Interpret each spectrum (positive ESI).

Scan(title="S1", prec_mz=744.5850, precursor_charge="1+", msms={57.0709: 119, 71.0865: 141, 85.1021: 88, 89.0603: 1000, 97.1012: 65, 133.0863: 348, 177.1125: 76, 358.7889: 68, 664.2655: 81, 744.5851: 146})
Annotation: Tentatively CCCCCCCCCCCCCCCCOCCOCCOCCOCCOCCOCCOCCOCCOCCOCCOCCO or a related isomer (C38H78O12, [M+NH4]+). Class: Organooxygen compounds. Observed at 3.2 min.
Chance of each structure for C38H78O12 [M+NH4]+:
- CCCCCCCCCCCCCCCCOCCOCCOCCOCCOCCOCCOCCOCCOCCOCCOCCO (63%)
- other (37%)
Peaks:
- 57.0709 = C4H9+
- 71.0865 = C5H11+
- 85.1021 = C6H13+
- 89.0603 = C4H9O2+
- 97.1012 = C7H13+
- 133.0863 = C6H13O3+
- 177.1125 = C8H17O4+
- 744.5851 = C38H82NO12+ (precursor)

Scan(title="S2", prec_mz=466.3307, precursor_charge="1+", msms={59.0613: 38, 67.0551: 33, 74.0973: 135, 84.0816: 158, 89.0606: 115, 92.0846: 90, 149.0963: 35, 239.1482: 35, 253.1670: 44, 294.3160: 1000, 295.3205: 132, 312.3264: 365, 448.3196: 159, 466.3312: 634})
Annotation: Ion C23H49NO6P+, likely [M+H]+ of C23H48NO6P; structure open. Class: Glycerophospholipids. Observed at 2.9 min.
Chance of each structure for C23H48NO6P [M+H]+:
- CCCCCCCCC=CCCCCCCCCC(CN)OP(=O)(O)OCC(O)CO (4%)
- CCCCCCCCC=CCCCCCCCCNCCOP(=O)(O)OCC(O)CO (in silico) (4%)
- other (92%)
Peaks:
- 74.0973 = C4H12N+
- 84.0816 = C5H10N+
- 294.3160 = C20H40N+
- 448.3196 = C23H47NO5P+
- 466.3312 = C23H49NO6P+ (precursor)

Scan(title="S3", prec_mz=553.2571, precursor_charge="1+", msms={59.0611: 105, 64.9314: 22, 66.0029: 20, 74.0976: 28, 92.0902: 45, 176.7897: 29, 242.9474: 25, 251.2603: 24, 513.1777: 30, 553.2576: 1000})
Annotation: By mass alone: 74.0976 C4H12N+, 59.0611 C2H7N2+. Observed at 2.3 min.

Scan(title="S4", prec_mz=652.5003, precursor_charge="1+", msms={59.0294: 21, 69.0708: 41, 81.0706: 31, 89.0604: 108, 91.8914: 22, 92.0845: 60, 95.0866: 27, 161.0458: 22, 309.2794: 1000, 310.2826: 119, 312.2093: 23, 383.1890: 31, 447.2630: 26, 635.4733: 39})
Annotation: Tentatively CCCCCCCCC=CCCCCCCCC(=O)OCCOCCOCCOCCOCCOCCOCCOCCO or a related isomer (C34H66O10, [M+NH4]+). Class: Fatty Acyls. Observed at 2.8 min.
Chance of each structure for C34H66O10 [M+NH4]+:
- CCCCCCCCC=CCCCCCCCC(=O)OCCOCCOCCOCCOCCOCCOCCOCCO (57%)
- other (43%)
Peaks:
- 69.0708 = C5H9+
- 309.2794 = C20H37O2+

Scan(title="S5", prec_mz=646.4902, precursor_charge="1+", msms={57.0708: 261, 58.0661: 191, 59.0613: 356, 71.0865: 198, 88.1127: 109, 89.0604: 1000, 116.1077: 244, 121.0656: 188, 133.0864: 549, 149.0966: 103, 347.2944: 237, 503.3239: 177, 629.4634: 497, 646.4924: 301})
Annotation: By mass alone: 121.0656 C8H9O+, 116.1077 C6H14NO+, 89.0604 C4H9O2+, 88.1127 C5H14N+, 71.0865 C5H11+, 59.0613 C2H7N2+, 58.0661 C3H8N+, 57.0708 C4H9+. Possible markers: 89.0604 (polyethylene glycol unit). Observed at 2.2 min.

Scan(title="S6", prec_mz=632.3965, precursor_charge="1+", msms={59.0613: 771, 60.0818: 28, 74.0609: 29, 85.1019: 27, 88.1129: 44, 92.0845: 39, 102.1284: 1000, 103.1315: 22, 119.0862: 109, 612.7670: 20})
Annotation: Tentative formulas, best first: C40H50N5O2+, score 0.08. By mass alone: 119.0862 C9H11+, 102.1284 C6H16N+, 59.0613 C2H7N2+. Observed at 2.3 min.

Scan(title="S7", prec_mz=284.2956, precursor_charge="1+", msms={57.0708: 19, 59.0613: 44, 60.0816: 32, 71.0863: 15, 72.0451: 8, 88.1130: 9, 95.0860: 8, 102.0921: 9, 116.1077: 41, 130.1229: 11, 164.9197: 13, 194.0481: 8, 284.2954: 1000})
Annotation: Ion C18H38NO+, likely [M+H]+ of C18H37NO; structure open. Observed at 2.9 min.
Chance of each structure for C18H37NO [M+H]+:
- N,N-dimethylhexadecanamide, CCCCCCCCCCCCCCCC(=O)N(C)C (41%)
- other (59%)
Peaks:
- 57.0708 = C4H9+
- 60.0816 = C3H10N+
- 71.0863 = C5H11+
- 72.0451 = C3H6NO+
- 88.1130 = C5H14N+
- 95.0860 = C7H11+
- 102.0921 = C5H12NO+
- 116.1077 = C6H14NO+
- 130.1229 = C7H16NO+
- 284.2954 = C18H38NO+ (precursor)

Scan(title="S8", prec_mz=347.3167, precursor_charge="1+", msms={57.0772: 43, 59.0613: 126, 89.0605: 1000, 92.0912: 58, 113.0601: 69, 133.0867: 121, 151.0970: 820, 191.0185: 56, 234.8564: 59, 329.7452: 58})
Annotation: Likely 2-[2-(2-tetradecoxyethoxy)ethoxy]ethanol, CCCCCCCCCCCCCCOCCOCCOCCO or a close isomer (C20H42O4, [M+H]+). Class: Organooxygen compounds. Observed at 2.5 min.
Chance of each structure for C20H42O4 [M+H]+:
- 2-[2-(2-tetradecoxyethoxy)ethoxy]ethanol, CCCCCCCCCCCCCCOCCOCCOCCO (72%)
- other (28%)
Peaks:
- 113.0601 = C6H9O2+
- 151.0970 = C6H15O4+

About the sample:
Species: Homo sapiens
Method: positive mode (ESI+)
Material: plasma
Extract: chloroform/methanol (2:1)
Project: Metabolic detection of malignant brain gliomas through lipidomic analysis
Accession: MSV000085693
